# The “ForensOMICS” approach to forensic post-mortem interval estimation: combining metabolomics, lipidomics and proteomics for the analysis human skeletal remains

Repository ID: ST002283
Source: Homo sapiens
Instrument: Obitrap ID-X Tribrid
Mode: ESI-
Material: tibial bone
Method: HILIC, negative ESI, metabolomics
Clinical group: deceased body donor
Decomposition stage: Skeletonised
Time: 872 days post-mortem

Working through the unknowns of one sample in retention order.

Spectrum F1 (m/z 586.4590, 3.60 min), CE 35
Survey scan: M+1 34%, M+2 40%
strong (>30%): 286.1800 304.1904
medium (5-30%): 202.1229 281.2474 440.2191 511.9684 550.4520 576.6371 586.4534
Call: Formula candidates: C35H60N3O4-, score 0.21. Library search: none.

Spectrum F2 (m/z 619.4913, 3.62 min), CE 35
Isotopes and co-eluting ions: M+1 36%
strong (>30%): 281.2473 [C18H33O2-] 293.2109 [C18H29O3-] 339.2525 [C20H35O4-] 575.4666 [C36H63O5- loss of C2H4O]
medium (5-30%): 279.2316 [C18H31O2-] 295.2263 [C18H31O3-] 299.2578 [C18H35O3-] 321.2417 [C20H33O3-]
weak (<5%): 239.1642 [C14H23O3-] 297.2422 [C18H33O3-]
Call: Tentative composition C38H67O6-. This ion alone may not settle the call. Estimated probability 0.65.

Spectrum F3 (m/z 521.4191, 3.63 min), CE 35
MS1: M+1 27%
strong (>30%): 281.2472 [C18H33O2-] 521.4191 [C32H57O5- (precursor)]
medium (5-30%): 75.0084 [C2H3O3-] 85.8732 107.0289 111.0772 112.9850 115.0439 190.9832 218.9033 239.1641 [C14H23O3-] 253.2167 [C16H29O2-] 263.2372 [C18H31O-] 279.2303 [C18H31O2-] 299.2258 307.3271 513.4395 515.4296
Call: Tentative composition C32H57O5-. Estimated probability 0.55.

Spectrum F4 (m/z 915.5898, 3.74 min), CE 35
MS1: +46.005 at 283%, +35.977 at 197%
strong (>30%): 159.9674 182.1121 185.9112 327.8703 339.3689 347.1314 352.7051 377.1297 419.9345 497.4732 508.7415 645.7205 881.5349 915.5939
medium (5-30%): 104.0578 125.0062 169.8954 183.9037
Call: Tentative composition C56H83O10-. This ion alone may not settle the call. Some main peaks are unassigned, so the spectrum may be mixed.

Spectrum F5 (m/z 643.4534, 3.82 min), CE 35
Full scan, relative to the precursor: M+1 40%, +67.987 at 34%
strong (>30%): 279.2317 281.2473 295.2266 575.4659 597.4482 [C36H62NaO5- loss of CH2O2] 643.4536 [C37H64NaO7- (precursor)]
medium (5-30%): 147.0640 233.0665 [C9H13O7-] 244.2481 277.2162 293.2110 319.2240 361.2368 363.2508 507.3189 508.2007 597.3725 597.3921
Call: Tentative composition C37H64NaO7-. This ion alone may not settle the call. Estimated probability 0.85.

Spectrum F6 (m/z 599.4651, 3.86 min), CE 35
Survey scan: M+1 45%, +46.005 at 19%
strong (>30%): 279.2318 319.2264 599.4656 [C36H64NaO5- (precursor)]
medium (5-30%): 94.0770 125.0397 167.1066 [C10H15O2-] 224.2504 233.8465 257.2271 [C19H29-] 261.9579 266.9819 281.2477 295.2274 [C18H31O3-] 302.2610 361.0056 463.2720
Call: Tentative composition C36H64NaO5-. Class: Fatty Acyls. This ion alone may not settle the call. Estimated probability 0.77.

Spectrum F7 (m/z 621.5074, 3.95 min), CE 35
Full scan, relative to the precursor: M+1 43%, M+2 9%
strong (>30%): 279.2318 [C18H31O2-] 281.2473 [C18H33O2-] 311.2213 [C18H31O4-] 339.2525 [C20H35O4-] 575.4655 [C36H63O5- loss of C2H6O] 621.5076 [C38H69O6- (precursor)]
medium (5-30%): 171.1019 [C9H15O3-] 199.1330 [C11H19O3-] 239.1641 [C14H23O3-] 277.2162 [C18H29O2-] 293.2108 [C18H29O3-] 295.2264 [C18H31O3-] 309.2786 [C20H37O2-] 313.2368 [C18H33O4-] 321.2420 [C20H33O3-] 357.2633 [C20H37O5-]
weak (<5%): 139.1123 [C9H15O-] 211.1329 [C12H19O3-]
Call: Tentative composition C38H69O6-. Estimated probability 0.79.

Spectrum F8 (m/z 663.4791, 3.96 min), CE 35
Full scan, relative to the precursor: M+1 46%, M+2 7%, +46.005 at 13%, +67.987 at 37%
strong (>30%): 295.2265 319.2242 321.2399 617.4737 [C36H66NaO6- loss of CH2O2] 663.4806 [C37H68NaO8- (precursor)]
medium (5-30%): 123.0024 183.1019 [C10H15O3-] 281.2474 283.2619 [C18H35O2-] 299.2579 [C18H35O3-] 311.2215 313.2369 402.7411 487.3412 [C28H48NaO5- loss of C9H20O3] 566.5431 577.4844 595.4918 599.4638 [C36H64NaO5- loss of CH2O2 + H2O]
Call: Tentative composition C37H68NaO8-. This ion alone may not settle the call. Estimated probability 0.60.
